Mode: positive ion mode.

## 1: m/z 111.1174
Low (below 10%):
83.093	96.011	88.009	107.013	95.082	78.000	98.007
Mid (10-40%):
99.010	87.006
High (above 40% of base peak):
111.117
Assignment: Ion formula probably C8H15+. This scan alone may not settle the call. Retention 110 s.

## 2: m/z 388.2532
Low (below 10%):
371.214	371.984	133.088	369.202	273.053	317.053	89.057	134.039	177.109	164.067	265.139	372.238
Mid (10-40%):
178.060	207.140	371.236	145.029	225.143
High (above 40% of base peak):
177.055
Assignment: Ion formula probably C16H38NO9+. This ion alone may not settle the call. Estimated probability 0.80. Retention 110 s.
Peaks: 177.055 C10H9O3+ | 145.029 C9H5O2+

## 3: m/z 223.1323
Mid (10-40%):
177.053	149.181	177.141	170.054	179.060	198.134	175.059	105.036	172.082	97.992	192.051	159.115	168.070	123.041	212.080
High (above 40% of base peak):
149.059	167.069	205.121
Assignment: Composition C13H19O3+; not identified further. Retention 112 s.

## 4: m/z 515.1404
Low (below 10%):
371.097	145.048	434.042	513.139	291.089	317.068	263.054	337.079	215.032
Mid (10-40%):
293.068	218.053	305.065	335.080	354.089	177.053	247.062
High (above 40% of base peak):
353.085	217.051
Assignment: Composition C22H27O14+; not identified further. This scan alone may not settle the call. Estimated probability 0.91. Retention 113 s.
Peaks: 371.097 C16H19O10+ | 353.085 C16H17O9+ | 335.080 C9H19O13+ | 317.068 C9H17O12+ | 305.065 C15H13O7+ | 293.068 C7H17O12+ | 291.089 C8H19O11+ | 263.054 C13H11O6+ | 247.062 C13H11O5+ | 217.051 C12H9O4+ | 215.032 C12H7O4+ | 177.053 C10H9O3+ | 145.048 C6H9O4+

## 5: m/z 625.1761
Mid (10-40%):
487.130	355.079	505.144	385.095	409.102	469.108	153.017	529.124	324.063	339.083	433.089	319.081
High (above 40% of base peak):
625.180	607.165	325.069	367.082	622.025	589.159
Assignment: Ion formula probably C28H33O16+. Estimated probability 0.80. Retention 116 s.
Peaks: 625.180 precursor | 607.165 C28H31O15+ | 487.130 C17H27O16+ | 385.095 C13H21O13+ | 367.082 C20H15O7+ | 355.079 C19H15O7+ | 339.083 C19H15O6+ | 325.069 C18H13O6+ | 319.081 C16H15O7+ | 153.017 C7H5O4+

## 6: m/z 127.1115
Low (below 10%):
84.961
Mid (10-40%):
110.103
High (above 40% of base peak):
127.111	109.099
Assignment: Likely formula C8H14O ([M+H]+, ion C8H15O+). Retention 122 s.

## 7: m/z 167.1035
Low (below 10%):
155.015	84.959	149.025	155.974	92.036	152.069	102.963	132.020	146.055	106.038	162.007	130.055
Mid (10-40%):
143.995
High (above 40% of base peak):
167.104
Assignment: Ion formula probably C6H11N6+. This scan alone may not settle the call. Retention 123 s.

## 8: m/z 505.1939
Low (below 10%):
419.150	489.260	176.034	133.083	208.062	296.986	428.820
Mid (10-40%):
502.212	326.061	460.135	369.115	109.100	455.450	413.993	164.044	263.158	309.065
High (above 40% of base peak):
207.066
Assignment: Ion formula probably C22H33O13+. This scan alone may not settle the call. Estimated probability 0.80. Retention 124 s.
Chance of each structure for C22H32O13 [M+H]+: COc1cc(C=CC(=O)OCC2OC(OCC(C)(O)C(O)CO)C(O)C(O)C2O)cc(OC)c1O (11%) | COc1cc(C=CC(=O)OCC2OC(OCC(O)C(C)(O)CO)C(O)C(O)C2O)cc(OC)c1O (8%) | none of these (81%)
Peaks: 419.150 C18H27O11+ | 369.115 C17H21O9+ | 309.065 C7H17O13+ | 207.066 C11H11O4+ | 109.100 C8H13+

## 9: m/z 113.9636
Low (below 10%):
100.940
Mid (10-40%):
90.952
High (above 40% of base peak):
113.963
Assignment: Likely inorganic or metal-containing ion. This scan alone may not settle the call. Estimated probability 0.72. Retention 129 s.

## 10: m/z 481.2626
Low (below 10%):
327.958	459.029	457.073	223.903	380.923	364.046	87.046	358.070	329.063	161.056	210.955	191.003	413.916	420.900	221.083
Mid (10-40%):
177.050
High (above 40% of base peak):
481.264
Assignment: Ion formula probably C20H42NaO11+. This ion alone may not settle the call. Retention 129 s.

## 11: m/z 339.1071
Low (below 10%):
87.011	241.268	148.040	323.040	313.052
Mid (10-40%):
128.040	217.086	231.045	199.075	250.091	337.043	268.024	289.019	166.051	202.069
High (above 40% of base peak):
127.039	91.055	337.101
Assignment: Ion formula probably C16H19O8+. Estimated probability 0.52. Retention 131 s.
Peaks: 217.086 C13H13O3+ | 199.075 C13H11O2+ | 127.039 C6H7O3+ | 91.055 C7H7+

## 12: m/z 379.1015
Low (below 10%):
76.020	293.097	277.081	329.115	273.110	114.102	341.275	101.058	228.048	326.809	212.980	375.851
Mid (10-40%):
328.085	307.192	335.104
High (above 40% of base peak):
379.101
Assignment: Ion formula probably C16H20NaO9+. This ion alone may not settle the call. Retention 131 s.

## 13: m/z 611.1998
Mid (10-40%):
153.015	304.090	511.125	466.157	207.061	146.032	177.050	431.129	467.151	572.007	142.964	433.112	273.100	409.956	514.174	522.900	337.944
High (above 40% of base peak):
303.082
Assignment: Tentatively Hesperidin, COc1ccc(C2CC(=O)c3c(O)cc(OC4OC(COC5OC(C)C(O)C(O)C5O)C(O)C(O)C4O)cc3O2)cc1O or a related isomer (C28H34O15, [M+H]+). Class: Flavonoids. Estimated probability 0.58. Retention 133 s.
Peaks: 511.125 C26H23O11+ | 467.151 C22H27O11+ | 433.112 C21H21O10+ | 431.129 C22H23O9+

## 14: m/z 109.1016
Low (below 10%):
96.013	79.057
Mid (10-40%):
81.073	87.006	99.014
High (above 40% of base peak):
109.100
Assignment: Ion formula probably C8H13+. This scan alone may not settle the call. Retention 135 s.

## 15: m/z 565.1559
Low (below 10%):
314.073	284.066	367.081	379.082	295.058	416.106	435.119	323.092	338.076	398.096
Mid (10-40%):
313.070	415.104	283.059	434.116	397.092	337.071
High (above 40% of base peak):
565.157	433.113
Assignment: Tentatively O=c1cc(-c2ccc(O)cc2)oc2c(C3OC(CO)C(O)C(O)C3OC3OC(CO)C(O)C3O)c(O)cc(O)c12 or a related isomer (C26H28O14, [M+H]+). Class: Flavonoids. Estimated probability 0.52. Retention 137 s.
Chance of each structure for C26H28O14 [M+H]+: Isovitexin 2''-O-arabinoside, O=c1cc(-c2ccc(O)cc2)oc2cc(O)c(C3OC(CO)C(O)C(O)C3OC3OCC(O)C(O)C3O)c(O)c12 (10%) | O=c1cc(-c2ccc(O)cc2)oc2c(C3OC(CO)C(O)C(O)C3OC3OCC(O)C(O)C3O)c(O)cc(O)c12 (6%) | O=c1cc(-c2ccc(O)cc2)oc2c(C3OC(CO)C(O)C(O)C3OC3OC(CO)C(O)C3O)c(O)cc(O)c12 (4%) | none of these (80%)
Peaks: 565.157 precursor | 433.113 C21H21O10+ | 397.092 C21H17O8+ | 379.082 C14H19O12+ | 367.081 C20H15O7+ | 337.071 C19H13O6+ | 313.070 C17H13O6+ | 295.058 C17H11O5+ | 283.059 C16H11O5+

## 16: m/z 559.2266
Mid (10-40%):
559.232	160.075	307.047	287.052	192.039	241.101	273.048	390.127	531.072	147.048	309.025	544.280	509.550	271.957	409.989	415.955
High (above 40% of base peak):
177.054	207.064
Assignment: Likely formula C28H34N2O10 ([M+H]+, ion C28H35N2O10+). This scan alone may not settle the call. Estimated probability 0.75. Retention 144 s.
Chance of each structure for C28H34N2O10 [M+H]+: CNCCc1c[nH]c2ccc(OC3OC(COC(=O)C=Cc4cc(OC)c(O)c(OC)c4)C(O)C(O)C3O)cc12 (in silico) (12%) | none of these (88%)
Peaks: 559.232 precursor | 273.048 C13H9N2O5+ | 207.064 C11H11O4+ | 177.054 C10H9O3+ | 160.075 C10H10NO+

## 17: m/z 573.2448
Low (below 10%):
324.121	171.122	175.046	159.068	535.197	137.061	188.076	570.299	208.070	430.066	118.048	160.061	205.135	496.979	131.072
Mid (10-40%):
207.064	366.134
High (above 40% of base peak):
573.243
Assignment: Ion formula probably C29H37N2O10+. This scan alone may not settle the call. Estimated probability 0.73. Retention 145 s.
Peaks: 573.243 precursor | 366.134 C21H20NO5+ | 324.121 C19H18NO4+ | 207.064 C11H11O4+ | 137.061 C8H9O2+ | 118.048 C4H8NO3+

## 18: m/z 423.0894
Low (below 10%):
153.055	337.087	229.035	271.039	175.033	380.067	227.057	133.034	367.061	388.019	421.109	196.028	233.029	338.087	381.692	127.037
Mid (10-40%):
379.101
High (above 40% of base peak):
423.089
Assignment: Ion formula probably C17H20NaO11+. Estimated probability 0.60. Retention 149 s.
Peaks: 423.089 precursor | 379.101 C16H20NaO9+ | 337.087 C14H18NaO8+ | 271.039 C9H12NaO8+ | 233.029 C8H9O8+ | 229.035 C9H9O7+ | 153.055 C8H9O3+

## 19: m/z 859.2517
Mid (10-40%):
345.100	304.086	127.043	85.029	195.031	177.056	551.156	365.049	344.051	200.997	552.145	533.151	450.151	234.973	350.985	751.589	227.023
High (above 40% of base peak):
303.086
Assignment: Ion formula probably C37H47O23+. This scan alone may not settle the call. Estimated probability 0.81. Retention 149 s.
Peaks: 551.156 C22H31O16+ | 365.049 C16H13O10+ | 350.985 C10H7O14+ | 345.100 C11H21O12+ | 303.086 C16H15O6+ | 85.029 C4H5O2+

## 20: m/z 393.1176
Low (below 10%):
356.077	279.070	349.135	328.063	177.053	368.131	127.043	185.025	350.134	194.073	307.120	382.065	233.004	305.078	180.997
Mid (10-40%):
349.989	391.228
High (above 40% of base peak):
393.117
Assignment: Composition C17H22NaO9+; not identified further. This ion alone may not settle the call. Retention 156 s.

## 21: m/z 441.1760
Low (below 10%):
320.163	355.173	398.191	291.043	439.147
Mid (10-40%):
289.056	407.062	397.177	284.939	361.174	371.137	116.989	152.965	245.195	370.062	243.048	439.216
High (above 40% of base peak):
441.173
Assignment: Ion formula probably C19H30NaO10+. This scan alone may not settle the call. Retention 156 s.

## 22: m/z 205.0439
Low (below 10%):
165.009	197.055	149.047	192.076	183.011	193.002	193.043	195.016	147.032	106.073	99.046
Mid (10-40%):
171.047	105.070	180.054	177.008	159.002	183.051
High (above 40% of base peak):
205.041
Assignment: Losses from the precursor: C2H6O to 159.002. Retention 157 s.

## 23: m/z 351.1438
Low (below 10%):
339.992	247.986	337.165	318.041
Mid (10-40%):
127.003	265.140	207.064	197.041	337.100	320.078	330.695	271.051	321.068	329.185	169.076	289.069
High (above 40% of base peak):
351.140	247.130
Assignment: Ranked ion formulas (unconfirmed): C18H23O7+ 0.13. Retention 159 s.

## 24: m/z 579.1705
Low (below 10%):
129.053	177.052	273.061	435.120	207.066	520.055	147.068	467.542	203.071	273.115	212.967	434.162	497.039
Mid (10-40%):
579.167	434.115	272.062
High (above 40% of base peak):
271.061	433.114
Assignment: Tentatively Isorhoifolin, CC1OC(OCC2OC(Oc3cc(O)c4c(=O)cc(-c5ccc(O)cc5)oc4c3)C(O)C(O)C2O)C(O)C(O)C1O or a related isomer (C27H30O14, [M+H]+). Estimated probability 0.66. Retention 161 s.
Chance of each structure for C27H30O14 [M+H]+: Isorhoifolin, CC1OC(OCC2OC(Oc3cc(O)c4c(=O)cc(-c5ccc(O)cc5)oc4c3)C(O)C(O)C2O)C(O)C(O)C1O (66%) | none of these (34%)
Peaks: 579.167 precursor | 433.114 C21H21O10+ | 271.061 C15H11O5+ | 129.053 C6H9O3+

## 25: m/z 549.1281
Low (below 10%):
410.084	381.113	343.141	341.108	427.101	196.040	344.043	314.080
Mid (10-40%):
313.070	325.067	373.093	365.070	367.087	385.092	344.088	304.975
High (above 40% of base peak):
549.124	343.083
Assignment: Likely formula C25H24O14 ([M+H]+, ion C25H25O14+). This scan alone may not settle the call. Estimated probability 0.91. Retention 164 s.
Peaks: 549.124 precursor | 427.101 C22H19O9+ | 385.092 C20H17O8+ | 381.113 C18H21O9+ | 373.093 C19H17O8+ | 367.087 C13H19O12+ | 365.070 C13H17O12+ | 325.067 C18H13O6+ | 313.070 C17H13O6+ | 304.975 C9H5O12+

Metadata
Species: Citrus sinensis
Instrument: maXis 4G
Study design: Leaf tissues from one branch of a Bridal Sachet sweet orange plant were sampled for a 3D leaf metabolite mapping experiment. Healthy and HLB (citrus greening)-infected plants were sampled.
Extract: ethanol (100%)
Material: leaf
Data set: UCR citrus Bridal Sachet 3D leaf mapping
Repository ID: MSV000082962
